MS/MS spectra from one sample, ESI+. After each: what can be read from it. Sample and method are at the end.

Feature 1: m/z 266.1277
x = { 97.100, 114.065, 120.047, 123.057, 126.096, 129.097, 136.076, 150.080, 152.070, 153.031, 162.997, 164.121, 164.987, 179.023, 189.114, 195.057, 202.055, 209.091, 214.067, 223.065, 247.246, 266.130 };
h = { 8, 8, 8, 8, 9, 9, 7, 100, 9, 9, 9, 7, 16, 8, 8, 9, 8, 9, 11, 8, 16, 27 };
label = ["C7H13+", "C4H8N3O+", "", "", "", "", "C8H10NO+", "", "C8H10NO2+", "", "", "", "", "", "C10H13N4+ loss of CH3NO3", "", "", "C10H13N2O3+ loss of CH3N3", "", "", "", ""]
-> Best ion formula, uncertain: C11H16N5O3+. A better scan would help confirm this. Observed at 1.7 min.

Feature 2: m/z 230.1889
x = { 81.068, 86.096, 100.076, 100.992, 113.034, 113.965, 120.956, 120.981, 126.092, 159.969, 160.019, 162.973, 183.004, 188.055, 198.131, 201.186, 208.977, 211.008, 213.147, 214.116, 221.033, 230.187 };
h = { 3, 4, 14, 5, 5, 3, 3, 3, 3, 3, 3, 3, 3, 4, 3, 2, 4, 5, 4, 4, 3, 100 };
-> Best ion formula, uncertain: C11H24N3O2+. A better scan would help confirm this. Observed at 0.7 min.

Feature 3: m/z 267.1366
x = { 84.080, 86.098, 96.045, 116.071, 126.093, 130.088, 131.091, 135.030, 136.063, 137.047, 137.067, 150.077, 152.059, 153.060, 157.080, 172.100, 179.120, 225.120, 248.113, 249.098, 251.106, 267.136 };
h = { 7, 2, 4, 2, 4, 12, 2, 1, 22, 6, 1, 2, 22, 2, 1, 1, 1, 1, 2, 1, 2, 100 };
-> Small ions: 130.088 C6H12NO2+, 126.093 C7H12NO+, 116.071 C5H10NO2+, 86.098 C5H12N+, 84.080 C5H10N+. Commonly read as 84.080 (lysine or pipecolate immonium), though other structures fit. No formula scored well. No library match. Observed at 0.3 min.

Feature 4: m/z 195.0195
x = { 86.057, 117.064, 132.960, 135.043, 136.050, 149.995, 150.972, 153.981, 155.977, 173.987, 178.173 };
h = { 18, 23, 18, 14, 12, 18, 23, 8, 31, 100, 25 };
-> Likely inorganic or metal-containing ion. A better scan would help confirm this. Observed at 1.2 min.

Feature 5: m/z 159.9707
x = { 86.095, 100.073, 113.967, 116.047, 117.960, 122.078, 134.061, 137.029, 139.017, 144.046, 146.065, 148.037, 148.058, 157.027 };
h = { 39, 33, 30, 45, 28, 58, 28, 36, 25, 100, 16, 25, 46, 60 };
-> Neutral losses: C2H2O to 117.960. No formula scored well. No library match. Observed at 2.1 min.

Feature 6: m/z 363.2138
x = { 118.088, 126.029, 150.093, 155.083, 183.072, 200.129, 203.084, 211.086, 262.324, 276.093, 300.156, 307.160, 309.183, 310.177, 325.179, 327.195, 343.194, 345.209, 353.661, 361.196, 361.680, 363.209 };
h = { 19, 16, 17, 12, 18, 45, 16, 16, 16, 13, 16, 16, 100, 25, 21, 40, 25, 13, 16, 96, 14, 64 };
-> Best ion formula, uncertain: C16H31N2O7+. A better scan would help confirm this. Observed at 2.0 min.

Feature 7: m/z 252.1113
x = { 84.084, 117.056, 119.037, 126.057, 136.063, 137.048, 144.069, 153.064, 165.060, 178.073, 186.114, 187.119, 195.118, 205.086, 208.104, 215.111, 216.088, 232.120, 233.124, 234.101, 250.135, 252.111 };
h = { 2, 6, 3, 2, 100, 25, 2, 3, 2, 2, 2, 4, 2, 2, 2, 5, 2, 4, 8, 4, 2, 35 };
label = ["", "C5H9O3+", "", "", "", "", "", "", "", "", "", "", "", "", "", "", "", "", "", "", "", "precursor"]
-> [M+H]+ of C10H13N5O3; best candidate, uncertain: Deoxyadenosine, Nc1ncnc2c1ncn2C1CC(O)C(CO)O1. Observed at 0.3 min.
Possible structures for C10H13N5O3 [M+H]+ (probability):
Deoxyadenosine, Nc1ncnc2c1ncn2C1CC(O)C(CO)O1 (57%)
5'-deoxyadenosine, CC1OC(n2cnc3c(N)ncnc32)C(O)C1O (4%)
cordycepin, Nc1ncnc2c1ncn2C1OC(CO)CC1O (4%)
none of these (35%)

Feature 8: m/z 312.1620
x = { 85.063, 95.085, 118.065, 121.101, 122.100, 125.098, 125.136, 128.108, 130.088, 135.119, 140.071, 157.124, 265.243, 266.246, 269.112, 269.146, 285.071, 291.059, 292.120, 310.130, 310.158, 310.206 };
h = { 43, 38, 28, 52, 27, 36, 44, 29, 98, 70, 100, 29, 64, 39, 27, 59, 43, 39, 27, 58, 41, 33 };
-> Small ions: 157.124 C9H17O2+. No formula scored well. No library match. Observed at 2.0 min.

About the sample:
Organism: Mus musculus
MS platform: maXis
Study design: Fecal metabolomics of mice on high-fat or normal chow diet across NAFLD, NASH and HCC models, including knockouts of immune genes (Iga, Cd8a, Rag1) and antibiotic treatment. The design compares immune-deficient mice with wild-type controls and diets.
Time: 6 months
Treatment: normal chow diet
Method: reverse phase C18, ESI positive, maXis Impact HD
Antibiotics: none
Health: obese, CD8KO
Extract: ethanol-water (9:1)
Strain: C57Bl/6
Material: feces
Genotype: Cd8a knockout
Dataset: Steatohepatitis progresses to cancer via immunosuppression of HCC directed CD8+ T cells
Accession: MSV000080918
